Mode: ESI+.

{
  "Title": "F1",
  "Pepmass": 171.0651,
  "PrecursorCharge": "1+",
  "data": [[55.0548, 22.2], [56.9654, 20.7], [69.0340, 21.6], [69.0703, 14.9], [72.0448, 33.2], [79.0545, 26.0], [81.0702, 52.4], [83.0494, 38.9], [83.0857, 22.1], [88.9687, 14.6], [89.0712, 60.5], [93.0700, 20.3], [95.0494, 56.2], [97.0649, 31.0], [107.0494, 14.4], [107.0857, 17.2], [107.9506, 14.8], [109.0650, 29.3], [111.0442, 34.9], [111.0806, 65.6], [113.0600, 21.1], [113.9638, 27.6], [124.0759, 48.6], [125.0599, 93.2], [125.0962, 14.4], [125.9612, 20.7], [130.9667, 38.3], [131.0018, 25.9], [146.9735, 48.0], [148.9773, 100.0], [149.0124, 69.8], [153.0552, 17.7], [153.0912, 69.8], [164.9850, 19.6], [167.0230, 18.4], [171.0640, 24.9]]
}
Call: Ion C8H11O4+, likely [M+H]+ of C8H10O4; structure open. Eluted at 37 s.

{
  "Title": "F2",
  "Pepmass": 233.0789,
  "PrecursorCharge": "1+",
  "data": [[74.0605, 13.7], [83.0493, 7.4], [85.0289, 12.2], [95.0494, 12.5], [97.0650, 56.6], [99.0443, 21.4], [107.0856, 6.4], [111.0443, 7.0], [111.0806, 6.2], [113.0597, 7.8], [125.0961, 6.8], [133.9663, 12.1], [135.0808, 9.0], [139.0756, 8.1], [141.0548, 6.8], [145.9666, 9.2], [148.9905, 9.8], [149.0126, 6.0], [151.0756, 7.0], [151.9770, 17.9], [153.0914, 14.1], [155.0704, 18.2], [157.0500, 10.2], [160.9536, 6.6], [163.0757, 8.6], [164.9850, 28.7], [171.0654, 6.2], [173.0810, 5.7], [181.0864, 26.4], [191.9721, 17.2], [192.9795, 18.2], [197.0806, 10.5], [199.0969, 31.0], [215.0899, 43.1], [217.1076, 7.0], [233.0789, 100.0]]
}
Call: Ion formula probably C11H14NaO4+. This spectrum alone may not be enough to confirm it. Estimated probability 0.74. Eluted at 38 s.

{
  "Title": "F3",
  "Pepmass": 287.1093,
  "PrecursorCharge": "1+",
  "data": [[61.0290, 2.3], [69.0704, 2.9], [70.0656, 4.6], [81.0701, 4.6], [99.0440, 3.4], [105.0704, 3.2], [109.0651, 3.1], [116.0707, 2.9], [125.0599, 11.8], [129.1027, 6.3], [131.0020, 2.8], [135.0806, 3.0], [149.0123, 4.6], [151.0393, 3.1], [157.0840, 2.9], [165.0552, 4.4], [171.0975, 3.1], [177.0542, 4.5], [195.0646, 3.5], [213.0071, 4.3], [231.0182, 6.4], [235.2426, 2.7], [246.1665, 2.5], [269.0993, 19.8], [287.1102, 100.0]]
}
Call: Neutral losses: H2O to 269.0993. By mass alone: 125.0599 C7H9O2+, 109.0651 C7H9O+, 105.0704 C8H9+, 81.0701 C6H9+, 70.0656 C4H8N+. Commonly read as 70.0656 (proline immonium), though other structures fit. Eluted at 38 s.

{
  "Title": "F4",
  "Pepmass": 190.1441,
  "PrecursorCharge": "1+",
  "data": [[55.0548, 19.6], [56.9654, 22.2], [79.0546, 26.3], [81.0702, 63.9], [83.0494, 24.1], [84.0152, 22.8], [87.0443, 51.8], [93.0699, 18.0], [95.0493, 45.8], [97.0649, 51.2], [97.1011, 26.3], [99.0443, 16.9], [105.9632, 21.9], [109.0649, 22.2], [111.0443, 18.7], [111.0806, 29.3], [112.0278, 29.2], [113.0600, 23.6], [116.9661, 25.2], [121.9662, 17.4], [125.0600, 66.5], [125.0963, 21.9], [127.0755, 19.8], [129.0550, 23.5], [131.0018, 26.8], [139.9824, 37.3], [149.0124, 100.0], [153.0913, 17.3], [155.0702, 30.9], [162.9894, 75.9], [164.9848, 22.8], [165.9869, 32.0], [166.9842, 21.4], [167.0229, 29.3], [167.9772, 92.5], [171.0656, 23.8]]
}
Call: Ion formula probably C9H20NO3+. Some main peaks are unassigned, so the spectrum may be mixed. Eluted at 38 s.

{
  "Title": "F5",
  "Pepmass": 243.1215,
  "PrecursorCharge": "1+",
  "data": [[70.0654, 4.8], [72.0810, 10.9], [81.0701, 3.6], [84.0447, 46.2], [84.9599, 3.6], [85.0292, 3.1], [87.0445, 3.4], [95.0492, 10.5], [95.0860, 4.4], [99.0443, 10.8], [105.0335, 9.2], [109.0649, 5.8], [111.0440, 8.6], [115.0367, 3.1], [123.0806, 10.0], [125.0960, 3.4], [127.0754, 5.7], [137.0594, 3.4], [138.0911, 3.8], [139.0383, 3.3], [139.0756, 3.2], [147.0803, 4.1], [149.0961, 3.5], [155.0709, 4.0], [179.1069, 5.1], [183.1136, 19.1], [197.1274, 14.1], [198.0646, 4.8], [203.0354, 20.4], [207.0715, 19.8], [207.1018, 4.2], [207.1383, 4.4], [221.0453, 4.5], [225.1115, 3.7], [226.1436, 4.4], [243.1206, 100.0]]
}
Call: Neutral losses: C2H7N to 198.0646. By mass alone: 123.0806 C8H11O+, 99.0443 C5H7O2+, 95.0492 C6H7O+, 84.0447 C4H6NO+, 72.0810 C4H10N+. Commonly read as 84.0447 (glutamate or glutamine fragment), though other structures fit. Eluted at 38 s.

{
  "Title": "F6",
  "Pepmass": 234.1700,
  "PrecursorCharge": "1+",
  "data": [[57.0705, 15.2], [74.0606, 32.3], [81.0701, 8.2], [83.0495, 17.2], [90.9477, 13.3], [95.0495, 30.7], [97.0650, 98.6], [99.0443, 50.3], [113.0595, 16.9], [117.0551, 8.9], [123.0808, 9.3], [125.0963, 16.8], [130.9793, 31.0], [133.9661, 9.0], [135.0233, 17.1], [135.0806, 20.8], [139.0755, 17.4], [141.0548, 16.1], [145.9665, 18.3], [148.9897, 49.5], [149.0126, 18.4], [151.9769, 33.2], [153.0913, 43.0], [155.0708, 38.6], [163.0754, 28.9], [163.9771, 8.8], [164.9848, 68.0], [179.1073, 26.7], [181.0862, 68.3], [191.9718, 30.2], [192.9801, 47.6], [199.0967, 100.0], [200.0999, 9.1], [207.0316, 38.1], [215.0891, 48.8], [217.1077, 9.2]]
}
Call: Ion formula probably C11H24NO4+. Some main peaks are unassigned, so the spectrum may be mixed. Eluted at 39 s.

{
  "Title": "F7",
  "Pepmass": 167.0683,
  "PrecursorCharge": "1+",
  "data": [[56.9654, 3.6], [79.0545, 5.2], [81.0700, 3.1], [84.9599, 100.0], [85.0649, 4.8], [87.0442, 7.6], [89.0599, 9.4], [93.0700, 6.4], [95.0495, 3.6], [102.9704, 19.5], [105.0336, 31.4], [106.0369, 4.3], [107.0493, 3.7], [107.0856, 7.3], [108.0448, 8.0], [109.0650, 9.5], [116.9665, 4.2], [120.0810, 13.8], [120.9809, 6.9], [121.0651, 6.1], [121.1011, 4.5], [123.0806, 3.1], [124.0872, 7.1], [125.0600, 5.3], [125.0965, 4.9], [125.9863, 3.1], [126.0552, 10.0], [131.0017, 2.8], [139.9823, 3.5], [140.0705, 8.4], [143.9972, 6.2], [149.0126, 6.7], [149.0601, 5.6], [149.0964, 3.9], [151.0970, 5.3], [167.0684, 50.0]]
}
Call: By mass alone: 126.0552 C6H8NO2+, 125.0600 C7H9O2+, 108.0448 C6H6NO+, 89.0599 C4H9O2+, 87.0442 C4H7O2+. Eluted at 39 s.

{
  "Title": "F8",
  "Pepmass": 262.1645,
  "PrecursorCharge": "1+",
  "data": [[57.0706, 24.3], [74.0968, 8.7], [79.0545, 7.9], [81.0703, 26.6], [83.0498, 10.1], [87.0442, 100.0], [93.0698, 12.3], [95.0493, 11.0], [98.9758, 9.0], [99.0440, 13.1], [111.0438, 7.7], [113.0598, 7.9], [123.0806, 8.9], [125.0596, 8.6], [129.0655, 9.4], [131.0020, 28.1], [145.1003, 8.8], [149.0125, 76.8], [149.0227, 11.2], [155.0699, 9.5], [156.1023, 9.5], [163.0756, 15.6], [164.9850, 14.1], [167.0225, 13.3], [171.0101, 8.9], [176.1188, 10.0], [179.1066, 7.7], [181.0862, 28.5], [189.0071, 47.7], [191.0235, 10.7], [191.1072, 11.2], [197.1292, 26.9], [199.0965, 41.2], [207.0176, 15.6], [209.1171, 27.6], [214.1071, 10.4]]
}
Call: Ion C12H24NO5+, likely [M+NH4]+ of C12H20O5; structure open. Estimated probability 0.90. Eluted at 39 s.

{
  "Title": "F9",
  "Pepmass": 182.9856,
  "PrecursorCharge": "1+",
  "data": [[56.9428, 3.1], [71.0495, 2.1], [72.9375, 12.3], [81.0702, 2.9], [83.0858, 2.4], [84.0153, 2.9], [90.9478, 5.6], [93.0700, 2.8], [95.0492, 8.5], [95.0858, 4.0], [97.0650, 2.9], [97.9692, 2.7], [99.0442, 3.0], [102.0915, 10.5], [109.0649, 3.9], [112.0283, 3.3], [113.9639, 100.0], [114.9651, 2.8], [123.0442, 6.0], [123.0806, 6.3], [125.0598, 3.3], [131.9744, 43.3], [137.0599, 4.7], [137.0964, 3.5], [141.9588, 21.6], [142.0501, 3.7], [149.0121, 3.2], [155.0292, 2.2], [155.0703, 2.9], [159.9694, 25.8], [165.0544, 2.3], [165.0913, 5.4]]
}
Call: Reads as iron adduct ion (FeC5H7N2O2+). This scan alone may not settle the call. Estimated probability 0.92. Eluted at 40 s.

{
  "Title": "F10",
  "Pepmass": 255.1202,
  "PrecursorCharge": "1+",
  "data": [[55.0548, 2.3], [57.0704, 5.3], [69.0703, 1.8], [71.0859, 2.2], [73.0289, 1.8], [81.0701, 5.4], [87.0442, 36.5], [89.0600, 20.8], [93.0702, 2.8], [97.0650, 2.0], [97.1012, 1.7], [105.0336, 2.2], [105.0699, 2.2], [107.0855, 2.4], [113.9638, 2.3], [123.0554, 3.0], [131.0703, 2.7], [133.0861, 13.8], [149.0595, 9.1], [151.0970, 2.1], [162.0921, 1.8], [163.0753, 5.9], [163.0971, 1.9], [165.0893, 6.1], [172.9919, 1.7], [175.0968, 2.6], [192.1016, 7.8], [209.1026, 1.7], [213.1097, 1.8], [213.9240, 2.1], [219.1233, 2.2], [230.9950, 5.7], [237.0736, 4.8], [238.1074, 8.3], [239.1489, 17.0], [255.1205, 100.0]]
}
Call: Ion C11H20NaO5+, likely [M+Na]+ of C11H20O5; structure open. This scan alone may not settle the call. Estimated probability 0.77. Eluted at 40 s.

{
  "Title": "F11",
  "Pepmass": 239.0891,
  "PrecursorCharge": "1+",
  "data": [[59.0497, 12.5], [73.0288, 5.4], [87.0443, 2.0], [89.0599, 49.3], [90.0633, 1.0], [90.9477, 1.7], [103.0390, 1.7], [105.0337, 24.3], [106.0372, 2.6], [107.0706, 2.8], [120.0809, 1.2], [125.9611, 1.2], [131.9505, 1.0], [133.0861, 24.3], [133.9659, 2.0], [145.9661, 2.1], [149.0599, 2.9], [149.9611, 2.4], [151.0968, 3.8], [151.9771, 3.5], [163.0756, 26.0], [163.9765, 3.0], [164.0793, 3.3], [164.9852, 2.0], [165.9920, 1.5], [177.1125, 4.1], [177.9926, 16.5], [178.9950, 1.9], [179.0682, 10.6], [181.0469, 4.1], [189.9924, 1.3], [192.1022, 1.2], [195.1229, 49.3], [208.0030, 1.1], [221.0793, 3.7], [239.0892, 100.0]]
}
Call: Ion formula probably C10H16NaO5+. This scan alone may not settle the call. Estimated probability 0.70. Eluted at 40 s.

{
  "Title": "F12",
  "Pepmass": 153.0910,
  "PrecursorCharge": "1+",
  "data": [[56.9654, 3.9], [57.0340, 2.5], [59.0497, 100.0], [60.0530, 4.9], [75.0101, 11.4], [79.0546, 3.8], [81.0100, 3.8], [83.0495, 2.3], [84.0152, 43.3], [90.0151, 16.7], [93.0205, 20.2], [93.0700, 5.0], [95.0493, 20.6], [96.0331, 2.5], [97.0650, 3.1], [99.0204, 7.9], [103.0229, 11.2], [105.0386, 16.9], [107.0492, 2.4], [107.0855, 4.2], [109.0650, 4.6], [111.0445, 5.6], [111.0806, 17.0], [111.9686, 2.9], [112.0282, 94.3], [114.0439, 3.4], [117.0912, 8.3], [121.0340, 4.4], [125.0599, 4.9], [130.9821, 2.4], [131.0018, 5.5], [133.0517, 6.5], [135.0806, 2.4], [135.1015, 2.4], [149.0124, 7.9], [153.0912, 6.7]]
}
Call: Composition C9H13O2+; not identified further. This scan alone may not settle the call. Some main peaks are unassigned, so the spectrum may be mixed. Eluted at 40 s.

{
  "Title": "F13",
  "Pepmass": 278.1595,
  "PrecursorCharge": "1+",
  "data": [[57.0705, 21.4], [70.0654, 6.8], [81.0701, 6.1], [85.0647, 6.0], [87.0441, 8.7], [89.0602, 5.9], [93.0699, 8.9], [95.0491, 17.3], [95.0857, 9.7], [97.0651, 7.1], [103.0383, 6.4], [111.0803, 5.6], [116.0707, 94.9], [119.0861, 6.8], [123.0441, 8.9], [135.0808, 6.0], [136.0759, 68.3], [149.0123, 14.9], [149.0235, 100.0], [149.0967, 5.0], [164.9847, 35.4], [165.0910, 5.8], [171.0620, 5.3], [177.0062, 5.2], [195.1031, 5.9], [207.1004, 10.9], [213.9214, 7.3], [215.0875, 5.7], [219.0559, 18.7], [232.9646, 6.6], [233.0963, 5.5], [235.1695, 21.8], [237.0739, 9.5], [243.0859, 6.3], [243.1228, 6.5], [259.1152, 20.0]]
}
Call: Composition C12H24NO6+; not identified further. This scan alone may not settle the call. Estimated probability 0.90. Eluted at 41 s.

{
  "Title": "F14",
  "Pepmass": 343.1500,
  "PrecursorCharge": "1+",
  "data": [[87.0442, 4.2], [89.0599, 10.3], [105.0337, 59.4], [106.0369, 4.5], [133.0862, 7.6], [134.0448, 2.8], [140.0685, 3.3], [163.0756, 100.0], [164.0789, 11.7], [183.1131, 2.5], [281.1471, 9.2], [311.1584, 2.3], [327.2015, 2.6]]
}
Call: Candidate ion formulas, none certain: C15H23N2O7+, score 0.76. The first would be C15H22N2O7 as [M+H]+. By mass alone: 133.0862 C6H13O3+, 89.0599 C4H9O2+. Eluted at 41 s.

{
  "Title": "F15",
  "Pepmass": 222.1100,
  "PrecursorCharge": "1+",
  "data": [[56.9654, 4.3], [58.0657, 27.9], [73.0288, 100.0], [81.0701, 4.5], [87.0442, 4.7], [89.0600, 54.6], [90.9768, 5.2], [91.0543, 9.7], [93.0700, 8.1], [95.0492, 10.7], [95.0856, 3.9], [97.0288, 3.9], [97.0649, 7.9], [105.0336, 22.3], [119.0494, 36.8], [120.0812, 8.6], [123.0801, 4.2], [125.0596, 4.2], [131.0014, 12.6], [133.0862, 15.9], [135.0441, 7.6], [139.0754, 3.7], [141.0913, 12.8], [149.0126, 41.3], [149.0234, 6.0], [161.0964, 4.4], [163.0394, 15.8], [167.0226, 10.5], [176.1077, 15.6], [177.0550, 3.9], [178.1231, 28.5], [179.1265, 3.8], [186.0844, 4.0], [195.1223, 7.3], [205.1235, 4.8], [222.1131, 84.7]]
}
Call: Ion C12H16NO3+, likely [M+H]+ of C12H15NO3; structure open. Estimated probability 0.83. Eluted at 41 s.

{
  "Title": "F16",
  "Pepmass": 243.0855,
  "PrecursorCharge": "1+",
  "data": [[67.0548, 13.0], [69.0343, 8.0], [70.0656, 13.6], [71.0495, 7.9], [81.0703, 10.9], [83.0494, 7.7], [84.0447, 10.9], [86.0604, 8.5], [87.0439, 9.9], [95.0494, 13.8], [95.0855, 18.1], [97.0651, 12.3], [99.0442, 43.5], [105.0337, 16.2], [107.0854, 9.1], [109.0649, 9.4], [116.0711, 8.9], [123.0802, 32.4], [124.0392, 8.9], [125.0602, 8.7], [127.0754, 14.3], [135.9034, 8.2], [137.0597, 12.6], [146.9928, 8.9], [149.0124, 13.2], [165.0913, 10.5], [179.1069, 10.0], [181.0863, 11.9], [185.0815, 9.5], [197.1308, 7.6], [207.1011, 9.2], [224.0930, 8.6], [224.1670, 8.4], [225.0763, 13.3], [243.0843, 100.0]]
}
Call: Neutral losses: H2O to 225.0763. By mass alone: 127.0754 C7H11O2+, 99.0442 C5H7O2+, 95.0855 C7H11+, 95.0494 C6H7O+, 70.0656 C4H8N+. Commonly read as 70.0656 (proline immonium), though other structures fit. Eluted at 42 s.

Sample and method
Species: Homo sapiens
Instrument: Q Exactive
Time: day 6
Method: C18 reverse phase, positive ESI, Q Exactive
Material: feces
Extract: ethanol-water (9:1)
Tags: SEED, untargeted metabolomics, fecal
MassIVE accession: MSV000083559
